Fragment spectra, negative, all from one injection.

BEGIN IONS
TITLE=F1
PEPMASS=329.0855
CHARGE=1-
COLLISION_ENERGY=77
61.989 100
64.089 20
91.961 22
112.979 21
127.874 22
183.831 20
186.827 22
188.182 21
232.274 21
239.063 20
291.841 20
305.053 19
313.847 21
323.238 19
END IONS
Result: No formula scored well. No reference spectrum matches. RT 2.4 min.

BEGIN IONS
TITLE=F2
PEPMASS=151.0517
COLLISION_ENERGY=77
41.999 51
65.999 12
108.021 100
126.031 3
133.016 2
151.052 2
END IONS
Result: Tentative composition C7H7N2O2-. The spectrum may be mixed. RT 3.8 min.

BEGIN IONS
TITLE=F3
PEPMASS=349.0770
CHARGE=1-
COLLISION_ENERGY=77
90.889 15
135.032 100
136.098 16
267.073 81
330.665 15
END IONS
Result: No formula scored well. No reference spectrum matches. RT 4.3 min.

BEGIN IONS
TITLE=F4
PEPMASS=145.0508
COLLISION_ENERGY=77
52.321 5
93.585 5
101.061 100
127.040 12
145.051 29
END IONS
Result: Mass differences fit H2O to 127.040, CO2 to 101.061. The ion is C6H9O4-. Class: Fatty Acyls. (p = 1.00). RT 7.0 min.

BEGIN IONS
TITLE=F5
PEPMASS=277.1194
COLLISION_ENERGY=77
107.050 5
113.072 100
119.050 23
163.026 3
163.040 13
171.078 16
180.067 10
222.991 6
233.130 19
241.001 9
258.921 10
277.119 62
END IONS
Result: Mass differences fit CO2 to 233.130. [M-H]- of C14H18N2O4; a weak lead is prolyltyrosine, O=C(O)C(Cc1ccc(O)cc1)NC(=O)C1CCCN1 or something close to it. (p = 0.63). RT 7.2 min.
Chance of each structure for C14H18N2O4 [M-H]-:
- prolyltyrosine, O=C(O)C(Cc1ccc(O)cc1)NC(=O)C1CCCN1 (0.63)
- O=C(NC(=O)C1CCCN1)C(O)Cc1ccc(O)cc1 (in silico) (0.03)
- something else (0.34)

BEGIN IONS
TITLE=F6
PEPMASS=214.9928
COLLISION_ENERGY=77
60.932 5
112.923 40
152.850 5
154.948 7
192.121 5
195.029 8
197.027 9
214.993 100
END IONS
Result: Likely inorganic or metal-containing ion. (p = 0.65) The spectrum may be mixed. RT 7.3 min.

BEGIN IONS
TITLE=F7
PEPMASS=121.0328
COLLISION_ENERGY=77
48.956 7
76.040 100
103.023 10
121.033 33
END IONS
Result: Tentative composition C4H9O2S-. Some main peaks are unassigned, so the spectrum may be mixed. RT 7.8 min.

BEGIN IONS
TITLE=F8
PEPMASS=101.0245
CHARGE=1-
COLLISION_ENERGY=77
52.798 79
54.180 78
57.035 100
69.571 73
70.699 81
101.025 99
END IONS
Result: Mass differences fit CO2 to 57.035. The ion is C4H5O3-. A better scan would help confirm this. Some main peaks are unassigned, so the spectrum may be mixed. RT 8.2 min.

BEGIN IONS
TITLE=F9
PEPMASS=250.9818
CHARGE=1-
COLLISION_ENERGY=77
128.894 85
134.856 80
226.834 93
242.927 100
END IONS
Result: Likely inorganic or metal-containing ion. (p = 0.65). RT 8.5 min.

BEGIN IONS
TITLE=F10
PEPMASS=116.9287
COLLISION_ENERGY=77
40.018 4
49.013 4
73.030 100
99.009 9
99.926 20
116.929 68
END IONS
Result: No formula scored well. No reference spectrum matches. The spectrum may be mixed. RT 8.7 min.

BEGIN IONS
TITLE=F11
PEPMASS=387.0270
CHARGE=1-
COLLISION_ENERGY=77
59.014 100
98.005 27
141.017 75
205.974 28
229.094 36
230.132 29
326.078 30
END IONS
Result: Probably not a sample metabolite as such: salt cluster ion, C10H15O10Na4-. A better scan would help confirm this. (p = 0.93). RT 10.6 min.

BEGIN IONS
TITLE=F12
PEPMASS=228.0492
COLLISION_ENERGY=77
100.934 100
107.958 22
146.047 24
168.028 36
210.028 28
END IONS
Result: Mass differences fit C2H4O2 to 168.028. No formula scored well. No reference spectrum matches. RT 11.5 min.

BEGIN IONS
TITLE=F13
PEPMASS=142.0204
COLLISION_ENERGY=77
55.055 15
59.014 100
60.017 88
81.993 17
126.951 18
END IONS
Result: No formula scored well. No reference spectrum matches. RT 12.4 min.

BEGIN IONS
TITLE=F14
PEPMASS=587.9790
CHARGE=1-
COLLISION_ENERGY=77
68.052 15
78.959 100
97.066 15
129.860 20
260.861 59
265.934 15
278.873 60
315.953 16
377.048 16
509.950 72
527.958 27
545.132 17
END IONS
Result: Likely inorganic or metal-containing ion. (p = 0.80). RT 14.0 min.

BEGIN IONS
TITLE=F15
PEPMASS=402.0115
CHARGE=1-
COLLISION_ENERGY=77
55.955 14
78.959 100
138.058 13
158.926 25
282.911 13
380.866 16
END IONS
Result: Tentatively Cytidine 5'-diphosphate, N=c1ccn(C2OC(COP(=O)(O)OP(=O)(O)O)C(O)C2O)c(O)n1 (C9H15N3O11P2, [M-H]-). (p = 0.61). RT 15.6 min.
Chance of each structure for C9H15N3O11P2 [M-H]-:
- Cytidine 5'-diphosphate, N=c1ccn(C2OC(COP(=O)(O)OP(=O)(O)O)C(O)C2O)c(O)n1 (0.61)
- NC1C(O)C(COP(=O)(O)OP(=O)(O)O)OC1n1ccc(=O)[nH]c1=O (0.04)
- something else (0.35)

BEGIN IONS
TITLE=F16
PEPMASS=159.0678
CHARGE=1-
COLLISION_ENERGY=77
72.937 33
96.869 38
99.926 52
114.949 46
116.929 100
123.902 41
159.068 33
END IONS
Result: Likely inorganic or metal-containing ion. (p = 0.80) The spectrum may be mixed. RT 18.7 min.

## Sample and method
Organism: Escherichia coli
Instrument: Thermo Orbitrap Exploris 240
Material: bacterial cell pellet
Strain: clinical isolate
Dose: 4x MIC
Time: 0 h
Title: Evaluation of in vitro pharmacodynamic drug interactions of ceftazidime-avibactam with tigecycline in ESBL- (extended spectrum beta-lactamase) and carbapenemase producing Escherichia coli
